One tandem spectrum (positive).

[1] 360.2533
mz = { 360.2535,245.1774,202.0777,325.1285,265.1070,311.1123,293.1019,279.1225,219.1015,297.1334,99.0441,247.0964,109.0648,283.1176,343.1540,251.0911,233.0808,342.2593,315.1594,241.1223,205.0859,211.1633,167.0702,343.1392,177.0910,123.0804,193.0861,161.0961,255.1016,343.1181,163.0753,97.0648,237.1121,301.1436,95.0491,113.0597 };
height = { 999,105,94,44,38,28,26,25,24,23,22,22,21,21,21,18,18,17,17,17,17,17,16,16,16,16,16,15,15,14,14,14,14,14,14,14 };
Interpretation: Best ion formula, uncertain: C22H34NO3+. Observed at 5.5 min.

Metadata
Instrument: Orbitrap Exploris 120
Preparation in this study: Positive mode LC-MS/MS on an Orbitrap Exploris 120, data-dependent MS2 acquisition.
This injection: method: positive mode, MS2, Orbitrap Exploris 120; material: algal extract mixed with marine dissolved organic matter
Title: DOM Interlab LCMS Study - Lab 19
